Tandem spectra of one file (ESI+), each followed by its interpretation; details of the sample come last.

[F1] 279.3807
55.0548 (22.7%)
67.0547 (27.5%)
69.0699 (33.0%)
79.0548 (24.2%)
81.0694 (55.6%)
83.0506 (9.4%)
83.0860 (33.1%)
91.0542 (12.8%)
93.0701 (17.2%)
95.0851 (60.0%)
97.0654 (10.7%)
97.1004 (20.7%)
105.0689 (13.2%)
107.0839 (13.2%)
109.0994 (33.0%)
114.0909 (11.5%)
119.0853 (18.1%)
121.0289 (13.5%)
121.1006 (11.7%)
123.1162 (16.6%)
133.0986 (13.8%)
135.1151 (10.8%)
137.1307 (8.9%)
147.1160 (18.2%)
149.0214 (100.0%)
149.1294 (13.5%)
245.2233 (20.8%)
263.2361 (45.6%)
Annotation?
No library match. No confident formula. Fragments with one fitting formula: 79.0548 C6H7+, 69.0699 C5H9+, 67.0547 C5H7+, 55.0548 C4H7+. tR 8.4 min.

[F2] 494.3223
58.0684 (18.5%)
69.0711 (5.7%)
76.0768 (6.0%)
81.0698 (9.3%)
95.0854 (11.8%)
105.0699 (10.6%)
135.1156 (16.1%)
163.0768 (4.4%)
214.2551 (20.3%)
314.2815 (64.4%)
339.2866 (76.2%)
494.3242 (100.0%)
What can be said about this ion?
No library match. Candidate ion formulas, none certain: C24H49NO7P+ 0.18. Fragments with one fitting formula: 76.0768 C3H10NO+, 69.0711 C5H9+. tR 8.4 min.

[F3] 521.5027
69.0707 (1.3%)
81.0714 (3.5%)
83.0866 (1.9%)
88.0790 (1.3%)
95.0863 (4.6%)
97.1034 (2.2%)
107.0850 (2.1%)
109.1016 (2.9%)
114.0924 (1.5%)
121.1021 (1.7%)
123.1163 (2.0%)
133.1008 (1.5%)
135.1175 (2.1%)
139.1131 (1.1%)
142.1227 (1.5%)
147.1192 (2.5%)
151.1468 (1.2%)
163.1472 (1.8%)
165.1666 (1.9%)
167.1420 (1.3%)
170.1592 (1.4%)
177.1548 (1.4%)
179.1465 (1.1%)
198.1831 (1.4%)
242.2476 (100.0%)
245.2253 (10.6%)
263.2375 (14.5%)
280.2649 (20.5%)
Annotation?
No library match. Candidate ion formulas, none certain: C33H65N2O2+ 0.32. tR 8.4 min.

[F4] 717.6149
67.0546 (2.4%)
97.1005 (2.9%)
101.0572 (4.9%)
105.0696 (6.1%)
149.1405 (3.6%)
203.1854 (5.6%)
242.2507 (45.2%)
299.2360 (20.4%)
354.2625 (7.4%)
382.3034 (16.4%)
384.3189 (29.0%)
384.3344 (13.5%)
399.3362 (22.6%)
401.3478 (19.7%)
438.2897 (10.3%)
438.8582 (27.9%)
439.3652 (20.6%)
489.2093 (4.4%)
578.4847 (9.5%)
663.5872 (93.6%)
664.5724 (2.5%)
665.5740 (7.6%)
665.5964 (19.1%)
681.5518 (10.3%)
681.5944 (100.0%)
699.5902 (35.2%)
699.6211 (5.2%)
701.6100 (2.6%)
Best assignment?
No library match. No confident formula. Neutral losses: 2 H2O to 681.5944, 3 H2O to 663.5872. tR 8.4 min.

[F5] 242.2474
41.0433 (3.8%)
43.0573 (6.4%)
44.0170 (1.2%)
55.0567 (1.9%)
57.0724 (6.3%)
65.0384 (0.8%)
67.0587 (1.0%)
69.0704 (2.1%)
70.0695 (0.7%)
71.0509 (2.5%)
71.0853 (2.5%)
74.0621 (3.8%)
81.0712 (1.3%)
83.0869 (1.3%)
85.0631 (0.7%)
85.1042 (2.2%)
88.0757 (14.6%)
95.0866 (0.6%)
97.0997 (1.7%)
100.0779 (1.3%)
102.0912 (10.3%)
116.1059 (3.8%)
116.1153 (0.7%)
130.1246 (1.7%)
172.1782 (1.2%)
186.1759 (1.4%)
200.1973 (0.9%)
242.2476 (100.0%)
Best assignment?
Ion C15H32NO+, likely [M+H]+ of C15H31NO; structure open. This scan alone may not settle the call. Estimated probability 0.91. tR 8.4 min.
Chance of each structure for C15H31NO [M+H]+: Pentadecanamide, CCCCCCCCCCCCCCC(N)=O, p=0.47 | not listed, p=0.53
Peak assignments: 242.2476 C15H32NO+ precursor | 116.1059 C6H14NO+ (loss of C9H18) | 102.0912 C5H12NO+ (loss of C10H20) | 97.0997 C7H13+ (loss of C8H19NO) | 95.0866 C7H11+ (loss of C8H21NO) | 88.0757 C4H10NO+ (loss of C11H22) | 83.0869 C6H11+ (loss of C9H21NO) | 81.0712 C6H9+ (loss of C9H23NO) | 71.0853 C5H11+ (loss of C10H21NO) | 71.0509 C4H7O+ (loss of C11H25N) | 69.0704 C5H9+ (loss of C10H23NO) | 65.0384 C5H5+ (loss of C10H27NO)

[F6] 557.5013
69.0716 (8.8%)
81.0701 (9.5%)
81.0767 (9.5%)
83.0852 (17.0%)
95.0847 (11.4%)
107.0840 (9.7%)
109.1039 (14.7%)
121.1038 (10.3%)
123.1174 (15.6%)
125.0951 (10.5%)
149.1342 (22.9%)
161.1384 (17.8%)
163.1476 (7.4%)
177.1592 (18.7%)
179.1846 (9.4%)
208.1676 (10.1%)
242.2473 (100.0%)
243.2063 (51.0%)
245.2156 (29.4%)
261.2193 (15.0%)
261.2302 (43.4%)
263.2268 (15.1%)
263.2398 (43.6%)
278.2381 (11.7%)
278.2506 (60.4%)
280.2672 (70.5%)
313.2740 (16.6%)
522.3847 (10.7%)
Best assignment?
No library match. No confident formula. Fragments with one fitting formula: 149.1342 C11H17+, 123.1174 C9H15+, 83.0852 C6H11+, 81.0701 C6H9+, 69.0716 C5H9+. tR 8.4 min.

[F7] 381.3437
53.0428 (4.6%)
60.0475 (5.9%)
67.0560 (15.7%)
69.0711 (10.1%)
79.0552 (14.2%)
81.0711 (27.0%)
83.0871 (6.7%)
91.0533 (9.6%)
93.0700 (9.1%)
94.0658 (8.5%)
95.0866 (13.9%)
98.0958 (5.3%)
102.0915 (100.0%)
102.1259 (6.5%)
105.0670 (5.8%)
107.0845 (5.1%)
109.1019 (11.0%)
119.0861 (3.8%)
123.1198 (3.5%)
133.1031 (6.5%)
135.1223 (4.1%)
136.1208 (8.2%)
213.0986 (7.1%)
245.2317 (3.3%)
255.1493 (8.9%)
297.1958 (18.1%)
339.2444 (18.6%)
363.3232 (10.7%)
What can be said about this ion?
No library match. Candidate ion formulas, none certain: C23H45N2O2+ 0.16. Fragments with one fitting formula: 109.1019 C8H13+, 98.0958 C6H12N+, 95.0866 C7H11+, 94.0658 C6H8N+, 83.0871 C6H11+, 81.0711 C6H9+, 79.0552 C6H7+, 69.0711 C5H9+, 67.0560 C5H7+. tR 8.4 min.

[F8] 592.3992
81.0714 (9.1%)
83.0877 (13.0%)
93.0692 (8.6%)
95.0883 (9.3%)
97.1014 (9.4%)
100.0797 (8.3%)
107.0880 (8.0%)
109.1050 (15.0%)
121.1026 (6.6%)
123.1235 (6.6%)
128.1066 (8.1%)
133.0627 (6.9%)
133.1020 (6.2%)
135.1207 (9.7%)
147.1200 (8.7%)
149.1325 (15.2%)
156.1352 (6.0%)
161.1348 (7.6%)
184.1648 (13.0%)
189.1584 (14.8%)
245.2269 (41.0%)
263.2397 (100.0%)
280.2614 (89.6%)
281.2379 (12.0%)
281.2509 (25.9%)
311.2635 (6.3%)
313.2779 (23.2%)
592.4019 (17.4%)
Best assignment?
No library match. No confident formula. Fragments with one fitting formula: 133.1020 C10H13+, 121.1026 C9H13+, 97.1014 C7H13+, 81.0714 C6H9+. tR 8.4 min.

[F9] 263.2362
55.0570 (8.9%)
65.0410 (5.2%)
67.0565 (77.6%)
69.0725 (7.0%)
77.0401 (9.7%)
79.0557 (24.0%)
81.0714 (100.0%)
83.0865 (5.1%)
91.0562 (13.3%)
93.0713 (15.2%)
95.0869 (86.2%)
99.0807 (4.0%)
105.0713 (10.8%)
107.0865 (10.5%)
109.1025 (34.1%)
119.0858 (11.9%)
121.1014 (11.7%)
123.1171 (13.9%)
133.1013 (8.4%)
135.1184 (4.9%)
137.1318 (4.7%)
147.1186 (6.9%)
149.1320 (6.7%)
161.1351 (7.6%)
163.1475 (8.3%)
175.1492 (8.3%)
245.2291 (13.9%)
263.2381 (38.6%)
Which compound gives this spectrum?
The ion is C18H31O+. Likely class: Fatty Acyls. Estimated probability 1.00. tR 8.4 min.
Peak assignments: 263.2381 C18H31O+ precursor | 245.2291 C18H29+ (loss of H2O) | 175.1492 C13H19+ (loss of C5H12O) | 163.1475 C12H19+ (loss of C6H12O) | 149.1320 C11H17+ (loss of C7H14O) | 147.1186 C11H15+ (loss of C7H16O) | 137.1318 C10H17+ (loss of C8H14O) | 135.1184 C10H15+ (loss of C8H16O) | 133.1013 C10H13+ (loss of C8H18O) | 123.1171 C9H15+ (loss of C9H16O) | 121.1014 C9H13+ (loss of C9H18O) | 119.0858 C9H11+ (loss of C9H20O) | 109.1025 C8H13+ (loss of C10H18O) | 107.0865 C8H11+ (loss of C10H20O) | 105.0713 C8H9+ (loss of C10H22O) | 99.0807 C6H11O+ (loss of C12H20) | 95.0869 C7H11+ (loss of C11H20O) | 93.0713 C7H9+ (loss of C11H22O) | 83.0865 C6H11+ (loss of C12H20O) | 81.0714 C6H9+ (loss of C12H22O) | 79.0557 C6H7+ (loss of C12H24O) | 77.0401 C6H5+ (loss of C12H26O)

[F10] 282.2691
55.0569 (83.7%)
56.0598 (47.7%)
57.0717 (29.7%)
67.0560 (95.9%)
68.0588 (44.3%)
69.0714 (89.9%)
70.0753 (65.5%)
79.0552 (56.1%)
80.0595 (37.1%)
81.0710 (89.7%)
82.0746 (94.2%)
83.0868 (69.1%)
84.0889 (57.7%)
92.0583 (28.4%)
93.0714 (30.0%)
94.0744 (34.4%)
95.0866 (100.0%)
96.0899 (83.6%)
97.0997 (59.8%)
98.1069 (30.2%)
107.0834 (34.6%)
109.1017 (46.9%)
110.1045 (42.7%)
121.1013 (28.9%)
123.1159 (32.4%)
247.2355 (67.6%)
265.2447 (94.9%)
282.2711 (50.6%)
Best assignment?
Ion formula probably C18H34NO+. What was isolated is the M+2 isotope of that ion. tR 8.4 min.

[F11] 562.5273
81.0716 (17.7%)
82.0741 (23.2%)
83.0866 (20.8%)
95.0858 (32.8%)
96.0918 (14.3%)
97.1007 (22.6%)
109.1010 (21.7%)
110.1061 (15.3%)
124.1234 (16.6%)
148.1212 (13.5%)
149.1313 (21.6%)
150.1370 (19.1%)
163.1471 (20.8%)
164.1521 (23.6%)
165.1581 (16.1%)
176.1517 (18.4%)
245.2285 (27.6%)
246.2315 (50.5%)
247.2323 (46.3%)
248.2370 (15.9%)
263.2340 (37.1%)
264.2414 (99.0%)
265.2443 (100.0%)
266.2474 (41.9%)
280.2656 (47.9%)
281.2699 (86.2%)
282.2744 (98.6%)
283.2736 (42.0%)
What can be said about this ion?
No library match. No confident formula. Fragments with one fitting formula: 97.1007 C7H13+, 95.0858 C7H11+, 83.0866 C6H11+, 81.0716 C6H9+. tR 8.4 min.

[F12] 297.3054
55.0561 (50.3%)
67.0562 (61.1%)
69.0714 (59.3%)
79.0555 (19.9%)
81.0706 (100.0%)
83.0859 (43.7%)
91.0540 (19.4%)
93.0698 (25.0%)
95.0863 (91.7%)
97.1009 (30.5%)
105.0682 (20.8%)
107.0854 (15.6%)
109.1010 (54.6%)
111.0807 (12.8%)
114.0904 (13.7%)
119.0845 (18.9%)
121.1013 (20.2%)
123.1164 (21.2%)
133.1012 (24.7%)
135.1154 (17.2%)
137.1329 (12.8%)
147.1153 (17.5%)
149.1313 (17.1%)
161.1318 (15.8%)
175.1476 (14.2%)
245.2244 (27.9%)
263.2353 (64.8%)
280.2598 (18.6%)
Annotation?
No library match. No confident formula. Fragments with one fitting formula: 97.1009 C7H13+, 95.0863 C7H11+, 83.0859 C6H11+, 81.0706 C6H9+, 79.0555 C6H7+, 69.0714 C5H9+. tR 8.4 min.

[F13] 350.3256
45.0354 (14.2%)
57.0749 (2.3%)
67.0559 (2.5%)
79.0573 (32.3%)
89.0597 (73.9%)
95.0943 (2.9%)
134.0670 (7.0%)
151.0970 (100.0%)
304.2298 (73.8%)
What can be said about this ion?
Ion C19H44NO4+, likely [M+NH4]+ of C19H40O4; structure open. Likely class: Organooxygen compounds. Estimated probability 0.89. tR 8.4 min.
Chance of each structure for C19H40O4 [M+NH4]+: 2-[2-(2-tridecoxyethoxy)ethoxy]ethanol, CCCCCCCCCCCCCOCCOCCOCCO, p=0.46 | 2-[2-[2-(11-methyldodecoxy)ethoxy]ethoxy]ethanol, CC(C)CCCCCCCCCCOCCOCCOCCO, p=0.04 | 1-[2-[2-(2-pentoxyethoxy)ethoxy]ethoxy]octane, CCCCCCCCOCCOCCOCCOCCCCC, p=0.04 | not listed, p=0.46
Peak assignments: 151.0970 C6H15O4+ (loss of C13H29N)

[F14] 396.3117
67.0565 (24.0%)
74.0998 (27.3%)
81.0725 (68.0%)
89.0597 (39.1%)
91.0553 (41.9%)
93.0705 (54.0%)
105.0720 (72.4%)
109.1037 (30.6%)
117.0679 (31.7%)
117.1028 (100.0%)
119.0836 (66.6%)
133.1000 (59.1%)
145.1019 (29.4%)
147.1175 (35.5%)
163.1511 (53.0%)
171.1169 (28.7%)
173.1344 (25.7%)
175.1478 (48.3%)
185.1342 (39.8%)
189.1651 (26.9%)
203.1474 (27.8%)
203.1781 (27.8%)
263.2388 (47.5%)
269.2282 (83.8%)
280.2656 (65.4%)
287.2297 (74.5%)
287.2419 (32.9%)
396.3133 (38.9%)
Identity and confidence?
The ion is C23H42NO4+. Estimated probability 1.00. tR 8.4 min.
Peak assignments: 396.3133 C23H42NO4+ precursor | 280.2656 C18H34NO+ (loss of C5H8O3) | 269.2282 C20H29+ (loss of C3H13NO4) | 263.2388 C18H31O+ (loss of C5H11NO3) | 203.1781 C15H23+ (loss of C8H19NO4) | 189.1651 C14H21+ | 185.1342 C14H17+ | 175.1478 C13H19+ | 173.1344 C13H17+ | 171.1169 C13H15+ | 147.1175 C11H15+ | 145.1019 C11H13+ | 133.1000 C10H13+ | 93.0705 C7H9+ | 91.0553 C7H7+

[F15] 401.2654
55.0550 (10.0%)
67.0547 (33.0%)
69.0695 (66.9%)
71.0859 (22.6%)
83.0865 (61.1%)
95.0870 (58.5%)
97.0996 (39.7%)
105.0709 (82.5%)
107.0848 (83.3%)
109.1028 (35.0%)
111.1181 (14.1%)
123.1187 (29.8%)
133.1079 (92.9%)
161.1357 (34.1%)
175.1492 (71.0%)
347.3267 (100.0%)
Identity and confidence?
The ion is C23H38NaO4+. This ion alone may not settle the call. Estimated probability 0.98. tR 8.4 min.
Peak assignments: 175.1492 C13H19+ | 111.1181 C8H15+ | 109.1028 C8H13+ | 105.0709 C8H9+ | 97.0996 C7H13+ | 95.0870 C7H11+ | 83.0865 C6H11+ | 71.0859 C5H11+ | 69.0695 C5H9+ | 67.0547 C5H7+ | 55.0550 C4H7+

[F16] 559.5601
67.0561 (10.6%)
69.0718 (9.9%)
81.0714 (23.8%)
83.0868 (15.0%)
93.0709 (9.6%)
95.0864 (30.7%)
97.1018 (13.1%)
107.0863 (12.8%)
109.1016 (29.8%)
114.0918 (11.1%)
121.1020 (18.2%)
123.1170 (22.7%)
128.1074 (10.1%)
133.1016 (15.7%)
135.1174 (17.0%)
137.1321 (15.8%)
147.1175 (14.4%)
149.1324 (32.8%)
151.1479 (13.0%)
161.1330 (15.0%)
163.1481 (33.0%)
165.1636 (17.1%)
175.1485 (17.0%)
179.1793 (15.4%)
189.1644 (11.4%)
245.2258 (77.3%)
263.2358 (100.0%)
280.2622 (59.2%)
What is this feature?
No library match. Candidate ion formulas, none certain: C37H71N2O+ 0.09. Fragments with one fitting formula: 161.1330 C12H17+, 147.1175 C11H15+, 135.1174 C10H15+, 133.1016 C10H13+, 121.1020 C9H13+, 109.1016 C8H13+, 107.0863 C8H11+, 97.1018 C7H13+, 95.0864 C7H11+, 93.0709 C7H9+, 83.0868 C6H11+, 81.0714 C6H9+. tR 8.4 min.

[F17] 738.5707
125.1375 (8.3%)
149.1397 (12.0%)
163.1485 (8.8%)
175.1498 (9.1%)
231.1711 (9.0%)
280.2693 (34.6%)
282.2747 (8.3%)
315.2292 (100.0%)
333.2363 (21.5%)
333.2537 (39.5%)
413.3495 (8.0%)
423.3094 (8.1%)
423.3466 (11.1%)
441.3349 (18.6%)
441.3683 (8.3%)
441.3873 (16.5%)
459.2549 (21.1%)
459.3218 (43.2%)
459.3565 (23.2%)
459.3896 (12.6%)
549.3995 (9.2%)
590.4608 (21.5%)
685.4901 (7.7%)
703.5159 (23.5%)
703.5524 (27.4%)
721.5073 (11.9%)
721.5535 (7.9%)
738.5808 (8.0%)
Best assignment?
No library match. No confident formula. Fragments with one fitting formula: 163.1485 C12H19+, 149.1397 C5H17N4O+. tR 8.4 min.

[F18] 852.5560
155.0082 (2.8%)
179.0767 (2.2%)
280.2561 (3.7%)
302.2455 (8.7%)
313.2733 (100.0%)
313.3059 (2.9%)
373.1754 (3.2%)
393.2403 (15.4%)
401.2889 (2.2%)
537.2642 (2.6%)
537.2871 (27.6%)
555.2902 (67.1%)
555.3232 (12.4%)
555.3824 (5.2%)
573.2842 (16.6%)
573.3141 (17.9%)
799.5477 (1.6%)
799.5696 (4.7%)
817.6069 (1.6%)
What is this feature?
Ion formula probably C43H83NO13P+. Estimated probability 0.72. tR 8.4 min.
Peak assignments: 555.3824 C31H56O6P+ | 555.2902 C25H48O11P+ | 313.2733 C19H37O3+

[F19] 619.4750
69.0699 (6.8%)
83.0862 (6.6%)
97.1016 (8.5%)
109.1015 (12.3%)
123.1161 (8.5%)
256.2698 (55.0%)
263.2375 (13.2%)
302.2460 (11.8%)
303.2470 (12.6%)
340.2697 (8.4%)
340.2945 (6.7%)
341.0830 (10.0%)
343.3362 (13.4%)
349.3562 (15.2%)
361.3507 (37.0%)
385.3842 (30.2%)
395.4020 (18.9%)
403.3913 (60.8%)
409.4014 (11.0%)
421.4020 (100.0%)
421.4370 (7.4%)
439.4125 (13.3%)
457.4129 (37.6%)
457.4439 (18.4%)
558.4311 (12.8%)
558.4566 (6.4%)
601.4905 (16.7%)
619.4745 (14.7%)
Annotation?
The ion is C34H67O9+. This scan alone may not settle the call. tR 8.5 min.

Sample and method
Source given for the study: unidentified soil organisms
Mass spectrometer: TripleTOF 5600
Material: soil
Method: positive mode, TripleTOF 5600
Study: Nitrogen deposition soil samples
Repository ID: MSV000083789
